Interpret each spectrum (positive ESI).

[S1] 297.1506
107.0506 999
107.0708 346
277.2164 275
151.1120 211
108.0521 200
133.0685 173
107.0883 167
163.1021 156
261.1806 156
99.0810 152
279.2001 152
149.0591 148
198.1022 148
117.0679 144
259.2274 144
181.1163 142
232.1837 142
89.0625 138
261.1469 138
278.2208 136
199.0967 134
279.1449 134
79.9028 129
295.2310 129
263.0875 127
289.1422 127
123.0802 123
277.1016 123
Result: Best ion formula, uncertain: C19H21O3+. This scan alone may not settle the call. Much of the strong signal is not assigned to this ion. Retention 265 s.

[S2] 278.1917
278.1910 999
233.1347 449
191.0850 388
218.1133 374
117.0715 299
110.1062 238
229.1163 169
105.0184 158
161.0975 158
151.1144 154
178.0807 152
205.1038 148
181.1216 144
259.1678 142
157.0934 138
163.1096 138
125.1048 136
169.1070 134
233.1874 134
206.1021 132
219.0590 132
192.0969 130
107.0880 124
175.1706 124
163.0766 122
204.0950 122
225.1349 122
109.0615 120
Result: Composition C20H24N+; not identified further. This scan alone may not settle the call. Much of the strong signal is not assigned to this ion. Retention 264 s.

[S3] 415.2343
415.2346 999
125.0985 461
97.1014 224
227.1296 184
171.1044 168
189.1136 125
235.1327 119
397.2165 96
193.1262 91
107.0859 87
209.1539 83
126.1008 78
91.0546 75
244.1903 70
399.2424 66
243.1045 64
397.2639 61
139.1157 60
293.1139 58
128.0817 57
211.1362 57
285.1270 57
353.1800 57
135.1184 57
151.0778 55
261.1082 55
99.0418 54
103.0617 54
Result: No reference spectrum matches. No confident formula. Low-mass fragments fit 107.0859 C8H11+, 97.1014 C7H13+, 91.0546 C7H7+. Possible markers: 91.0546 (benzyl or tropylium). Retention 260 s.

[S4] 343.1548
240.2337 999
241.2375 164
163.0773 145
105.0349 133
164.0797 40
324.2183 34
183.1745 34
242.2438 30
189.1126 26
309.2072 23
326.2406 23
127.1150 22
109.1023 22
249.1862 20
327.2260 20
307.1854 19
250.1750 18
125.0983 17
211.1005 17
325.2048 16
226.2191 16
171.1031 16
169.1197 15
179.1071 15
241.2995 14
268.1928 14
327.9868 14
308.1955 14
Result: Best ion formula, uncertain: C20H23O5+. This scan alone may not settle the call. Much of the strong signal is not assigned to this ion. Retention 280 s.

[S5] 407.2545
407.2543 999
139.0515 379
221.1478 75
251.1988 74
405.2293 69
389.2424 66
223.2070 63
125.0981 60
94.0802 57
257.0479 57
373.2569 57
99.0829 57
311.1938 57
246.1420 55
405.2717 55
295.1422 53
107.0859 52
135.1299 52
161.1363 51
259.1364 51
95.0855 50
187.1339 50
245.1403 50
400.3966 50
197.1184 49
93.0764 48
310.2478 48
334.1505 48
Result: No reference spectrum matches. No confident formula. Neutral losses: H2O to 389.2424. Low-mass fragments fit 107.0859 C8H11+, 95.0855 C7H11+. Retention 281 s.

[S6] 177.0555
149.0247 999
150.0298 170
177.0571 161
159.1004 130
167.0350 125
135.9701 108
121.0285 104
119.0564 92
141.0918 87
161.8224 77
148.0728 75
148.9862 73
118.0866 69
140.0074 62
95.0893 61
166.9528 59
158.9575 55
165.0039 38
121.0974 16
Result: Composition C10H9O3+; not identified further. This scan alone may not settle the call. Retention 280 s.

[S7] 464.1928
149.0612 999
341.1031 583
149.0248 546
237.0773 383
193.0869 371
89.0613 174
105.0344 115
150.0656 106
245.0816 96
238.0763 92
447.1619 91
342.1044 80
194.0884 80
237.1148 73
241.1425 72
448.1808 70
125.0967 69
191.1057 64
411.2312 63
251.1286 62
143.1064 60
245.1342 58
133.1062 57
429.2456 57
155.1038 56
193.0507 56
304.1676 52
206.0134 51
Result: Best ion formula, uncertain: C23H30NO9+. This scan alone may not settle the call. Retention 276 s.

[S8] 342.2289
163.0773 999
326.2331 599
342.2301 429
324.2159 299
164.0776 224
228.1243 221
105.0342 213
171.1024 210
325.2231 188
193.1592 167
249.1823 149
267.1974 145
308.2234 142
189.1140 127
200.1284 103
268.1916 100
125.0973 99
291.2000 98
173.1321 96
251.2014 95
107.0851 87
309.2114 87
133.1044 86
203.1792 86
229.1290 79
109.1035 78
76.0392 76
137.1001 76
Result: Best ion formula, uncertain: C18H32NO5+. This scan alone may not settle the call. Retention 272 s.

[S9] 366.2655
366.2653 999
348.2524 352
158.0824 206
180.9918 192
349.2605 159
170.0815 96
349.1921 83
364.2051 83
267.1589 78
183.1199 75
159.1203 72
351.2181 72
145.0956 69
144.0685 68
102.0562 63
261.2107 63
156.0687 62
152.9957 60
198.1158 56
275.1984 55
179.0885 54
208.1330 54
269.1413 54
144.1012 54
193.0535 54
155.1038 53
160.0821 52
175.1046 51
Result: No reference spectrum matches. No confident formula. Neutral losses: H2O to 348.2524. Low-mass fragments fit 170.0815 C8H12NO3+, 145.0956 C6H13N2O2+. Retention 276 s.

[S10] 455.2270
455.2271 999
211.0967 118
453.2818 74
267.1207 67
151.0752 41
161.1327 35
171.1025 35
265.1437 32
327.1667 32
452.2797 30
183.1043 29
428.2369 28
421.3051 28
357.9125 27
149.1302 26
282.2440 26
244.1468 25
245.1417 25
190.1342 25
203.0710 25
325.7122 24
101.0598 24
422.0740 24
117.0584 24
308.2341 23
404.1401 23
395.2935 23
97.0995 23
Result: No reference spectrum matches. No confident formula. Low-mass fragments fit 161.1327 C12H17+, 101.0598 C5H9O2+. Retention 259 s.

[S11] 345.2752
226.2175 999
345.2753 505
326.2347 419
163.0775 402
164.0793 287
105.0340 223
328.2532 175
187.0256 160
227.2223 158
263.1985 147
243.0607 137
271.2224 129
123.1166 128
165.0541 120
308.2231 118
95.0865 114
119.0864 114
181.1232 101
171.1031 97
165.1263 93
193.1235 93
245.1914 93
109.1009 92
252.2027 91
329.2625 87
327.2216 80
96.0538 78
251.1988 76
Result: Best ion formula, uncertain: C18H37N2O4+. Retention 275 s.

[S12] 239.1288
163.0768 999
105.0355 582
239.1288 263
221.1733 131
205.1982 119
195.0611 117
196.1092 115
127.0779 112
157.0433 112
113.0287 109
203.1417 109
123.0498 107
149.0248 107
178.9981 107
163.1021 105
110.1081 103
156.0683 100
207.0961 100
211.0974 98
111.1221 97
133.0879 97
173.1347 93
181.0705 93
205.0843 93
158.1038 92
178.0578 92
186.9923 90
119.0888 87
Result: Composition C13H19O4+; not identified further. This scan alone may not settle the call. Much of the strong signal is not assigned to this ion. Retention 276 s.

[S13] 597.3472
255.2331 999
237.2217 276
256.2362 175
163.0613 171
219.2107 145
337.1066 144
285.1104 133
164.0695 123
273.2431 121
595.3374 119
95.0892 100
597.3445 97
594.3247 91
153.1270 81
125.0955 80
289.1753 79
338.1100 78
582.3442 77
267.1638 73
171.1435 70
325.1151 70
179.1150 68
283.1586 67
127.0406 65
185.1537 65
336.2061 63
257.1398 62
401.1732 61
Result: Best ion formula, uncertain: C28H53O13+. Retention 270 s.

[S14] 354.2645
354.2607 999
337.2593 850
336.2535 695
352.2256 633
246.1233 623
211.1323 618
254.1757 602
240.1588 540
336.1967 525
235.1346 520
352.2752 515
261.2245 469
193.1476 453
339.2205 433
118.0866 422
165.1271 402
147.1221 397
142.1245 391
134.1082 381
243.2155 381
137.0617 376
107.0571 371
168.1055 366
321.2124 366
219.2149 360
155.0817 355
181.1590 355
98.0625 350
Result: Composition C20H36NO4+; not identified further. Much of the strong signal is not assigned to this ion. Retention 264 s.

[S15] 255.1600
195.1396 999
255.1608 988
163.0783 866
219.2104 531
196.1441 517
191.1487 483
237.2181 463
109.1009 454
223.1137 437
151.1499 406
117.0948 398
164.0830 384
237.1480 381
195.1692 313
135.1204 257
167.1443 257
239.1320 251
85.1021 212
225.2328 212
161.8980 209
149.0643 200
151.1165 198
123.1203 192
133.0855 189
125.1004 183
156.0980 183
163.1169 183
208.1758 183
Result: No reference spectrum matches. No confident formula. Neutral losses: H2O to 237.1480, C6H10O4 to 109.1009. Low-mass fragments fit 109.1009 C8H13+. Retention 268 s.

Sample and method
Organism: Homo sapiens
Mass spectrometer: maXis
Study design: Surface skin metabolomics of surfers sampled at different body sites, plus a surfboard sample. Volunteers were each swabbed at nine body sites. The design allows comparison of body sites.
Preparation in this study: Swab samples analyzed by LC-MS on a C18 column in positive mode, maXis instrument.
Sample: material: skin swab, ear; method: C18 column, positive mode, maXis
Dataset: Surferbiome London
Accession: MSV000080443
